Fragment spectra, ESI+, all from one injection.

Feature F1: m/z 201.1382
49.335:11 53.698:11 70.551:11 73.165:12 74.426:13 89.314:11 104.985:11 134.741:12 186.115:100[C12H14N2+•] 201.139:23[C13H17N2+ precursor]
ID: Ion C13H17N2+, likely [M+H]+ of C13H16N2; structure open. A better scan would help confirm this. Elutes at 190 s. Energy setting: 50.

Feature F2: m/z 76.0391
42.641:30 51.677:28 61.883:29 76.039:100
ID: Ion formula probably C2H6NO2+. A better scan would help confirm this. Elutes at 190 s. Energy setting: 50.

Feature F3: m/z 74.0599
46.065:100[C2H8N+ loss of CO] 56.050:6[C3H6N+ loss of H2O] 57.070:16 74.060:22[C3H8NO+ precursor]
ID: Ion C3H8NO+, likely [M+H]+ of C3H7NO; structure open. The spectrum may be mixed. Elutes at 190 s. Energy setting: 50.
Ranked candidates for C3H7NO [M+H]+: Dimethylformamide, CN(C)C=O 49%; N-Methylacetamide, CNC(C)=O 11%; none of these 40%

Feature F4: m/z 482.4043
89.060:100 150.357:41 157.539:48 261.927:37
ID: Composition C25H56NO7+; not identified further. A better scan would help confirm this. Much of the strong signal is not assigned to this ion. Elutes at 192 s. Energy setting: 50.

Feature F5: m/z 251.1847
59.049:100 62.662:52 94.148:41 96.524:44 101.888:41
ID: Composition C12H27O5+; not identified further. A better scan would help confirm this. Much of the strong signal is not assigned to this ion. Elutes at 192 s. Energy setting: 50.

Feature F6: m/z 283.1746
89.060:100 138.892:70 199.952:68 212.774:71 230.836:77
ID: [M+H]+ of C12H26O7; a weak lead is Hexaethylene glycol, OCCOCCOCCOCCOCCOCCO or something close to it. Much of the strong signal is not assigned to this ion. Elutes at 191 s. Energy setting: 50.

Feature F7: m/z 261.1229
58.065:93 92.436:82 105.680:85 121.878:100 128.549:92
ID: Ion formula probably C14H17N2O3+. A better scan would help confirm this. Much of the strong signal is not assigned to this ion. Elutes at 190 s. Energy setting: 50.

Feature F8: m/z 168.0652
48.775:27 56.196:27 74.153:27 122.060:31[C7H8NO+ loss of CH2O2] 150.055:100[C8H8NO2+ loss of H2O] 168.068:49
ID: Ion C8H10NO3+, likely [M+H]+ of C8H9NO3; structure open. Elutes at 190 s. Energy setting: 50.
Ranked candidates for C8H9NO3 [M+H]+: Pyridoxal, Cc1ncc(CO)c(C=O)c1O 30%; 2-Amino-5-methoxybenzoic acid, COc1ccc(N)c(C(=O)O)c1 10%; none of these 60%

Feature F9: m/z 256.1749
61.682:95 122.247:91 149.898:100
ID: Composition C10H26NO6+; not identified further. Another ion of the same compound would help confirm this. Much of the strong signal is not assigned to this ion. Elutes at 192 s. Energy setting: 50.

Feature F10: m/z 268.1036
136.062:100[C5H6N5+ loss of C5H8O4] 142.908:20 250.832:23
ID: Ion C10H14N5O4+, likely [M+H]+ of C10H13N5O4; structure open. Elutes at 190 s. Energy setting: 50.
Ranked candidates for C10H13N5O4 [M+H]+: 2-(hydroxymethyl)-5-(2-imino-1H-purin-9-yl)oxolane-3,4-diol, N=c1nc2c(c[nH]1)ncn2C1OC(CO)C(O)C1O 24%; Adenosine, Nc1ncnc2c1ncn2C1OC(CO)C(O)C1O 6%; 2-(6-aminopurin-9-yl)oxane-3,4,5-triol, Nc1ncnc2c1ncn2C1OCC(O)C(O)C1O 5%; none of these 65%

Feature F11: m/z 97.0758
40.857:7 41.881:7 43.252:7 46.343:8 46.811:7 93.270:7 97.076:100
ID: Composition C5H9N2+; not identified further. A better scan would help confirm this. Elutes at 191 s. Energy setting: 50.

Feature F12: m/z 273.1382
57.028:33 78.107:32 167.074:65[C12H9N+•] 180.081:100[C13H10N+ loss of C6H7N]
ID: Composition C19H17N2+; not identified further. A better scan would help confirm this. Elutes at 191 s. Energy setting: 50.
Ranked candidates for C19H16N2 [M+H]+: N,N'-diphenylbenzenecarboximidamide, c1ccc(N=C(Nc2ccccc2)c2ccccc2)cc1 21%; N-(benzhydrylideneamino)aniline, c1ccc(NN=C(c2ccccc2)c2ccccc2)cc1 5%; none of these 74%

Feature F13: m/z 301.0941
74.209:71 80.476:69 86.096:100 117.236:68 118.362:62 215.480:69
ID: Composition C14H18KN2O3+; not identified further. Another ion of the same compound would help confirm this. Much of the strong signal is not assigned to this ion. Elutes at 190 s. Energy setting: 50.

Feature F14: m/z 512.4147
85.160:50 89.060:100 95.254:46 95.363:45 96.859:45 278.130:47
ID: Ion formula probably C26H58NO8+. A better scan would help confirm this. Much of the strong signal is not assigned to this ion. Elutes at 191 s. Energy setting: 50.

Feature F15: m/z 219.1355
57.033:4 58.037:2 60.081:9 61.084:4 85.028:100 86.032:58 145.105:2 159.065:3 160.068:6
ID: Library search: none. Formula: undetermined. By mass alone: 85.028 C4H5O2+, 60.081 C3H10N+. Commonly read as 85.028 (the acylcarnitine marker), though other structures fit. The spectrum may be mixed. Elutes at 192 s. Energy setting: 50.

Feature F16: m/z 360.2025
58.065:40[C3H8N+] 77.067:33 91.054:100[C7H7+] 220.259:27
ID: Ion formula probably C18H26N5O3+. Elutes at 190 s. Energy setting: 50.

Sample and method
Organism or sample type: Homo sapiens (uninfected)
Mass spectrometer: Thermo Orbitrap Exploris 240
Run details: health: uninfected; material: red blood cells; time: 8 h; dose: 41 µM; chromatography: HILIC; Atlantis Premier BEH Z-HILIC (100 x 2.1mm, 1.7um)
Title: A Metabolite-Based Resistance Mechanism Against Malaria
